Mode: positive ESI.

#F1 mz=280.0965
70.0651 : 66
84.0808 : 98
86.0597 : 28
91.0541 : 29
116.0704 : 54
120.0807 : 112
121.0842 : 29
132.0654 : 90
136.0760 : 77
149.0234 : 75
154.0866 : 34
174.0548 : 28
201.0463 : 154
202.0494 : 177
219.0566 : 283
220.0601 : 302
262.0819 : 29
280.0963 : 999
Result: Mass differences fit C6H6 to 202.0494. Low-mass fragments fit 154.0866 C8H12NO2+, 136.0760 C8H10NO+, 132.0654 C5H10NO3+, 116.0704 C5H10NO2+, 91.0541 C7H7+, 86.0597 C4H8NO+, 84.0808 C5H10N+, 70.0651 C4H8N+. RT = 1.9 min

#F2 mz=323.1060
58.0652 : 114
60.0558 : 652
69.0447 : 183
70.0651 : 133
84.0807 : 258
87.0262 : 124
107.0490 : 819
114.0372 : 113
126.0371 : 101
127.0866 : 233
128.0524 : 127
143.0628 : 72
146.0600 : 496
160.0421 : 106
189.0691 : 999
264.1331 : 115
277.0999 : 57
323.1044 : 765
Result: C15H19N2O4S+; most likely C15H18N2O4S as [M+H]+. No structure assigned. RT = 1.5 min.
Annotated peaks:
  323.1044 C15H19N2O4S+ (precursor)
  277.0999 C14H17N2O2S+
  189.0691 C7H13N2O2S+
  160.0421 C6H10NO2S+
  146.0600 C9H8NO+
  143.0628 C6H11N2S+
  128.0524 C6H10NS+
  127.0866 C6H11N2O+
  126.0371 C6H8NS+
  114.0372 C5H8NS+
  107.0490 C7H7O+
  87.0262 C4H7S+
  84.0807 C5H10N+
  70.0651 C4H8N+
  69.0447 C3H5N2+
  58.0652 C3H8N+

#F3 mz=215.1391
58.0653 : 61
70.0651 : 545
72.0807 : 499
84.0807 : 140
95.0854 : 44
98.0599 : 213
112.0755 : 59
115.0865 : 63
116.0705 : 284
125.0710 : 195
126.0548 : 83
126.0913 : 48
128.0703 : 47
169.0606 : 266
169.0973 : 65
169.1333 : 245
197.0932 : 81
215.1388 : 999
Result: C10H19N2O3+; most likely C10H18N2O3 as [M+H]+. No structure assigned. A better scan would help confirm this. RT = 1.2 min.
Possible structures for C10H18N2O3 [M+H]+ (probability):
  0.17 H-Pro-Val-OH, CC(C)C(NC(=O)C1CCCN1)C(=O)O
  0.83 not listed
Annotated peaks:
  215.1388 C10H19N2O3+ (precursor)
  169.1333 C9H17N2O+
  169.0973 C8H13N2O2+
  128.0703 C6H10NO2+
  126.0913 C7H12NO+
  126.0548 C6H8NO2+
  125.0710 C6H9N2O+
  116.0705 C5H10NO2+
  115.0865 C5H11N2O+
  112.0755 C6H10NO+
  98.0599 C5H8NO+
  95.0854 C7H11+
  84.0807 C5H10N+
  72.0807 C4H10N+
  70.0651 C4H8N+
  58.0653 C3H8N+

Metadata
Source: Mus musculus
Instrument: Q Exactive
This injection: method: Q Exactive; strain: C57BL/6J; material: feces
Title: Hyperglycemic Gut Antibiotic Resilience
Repository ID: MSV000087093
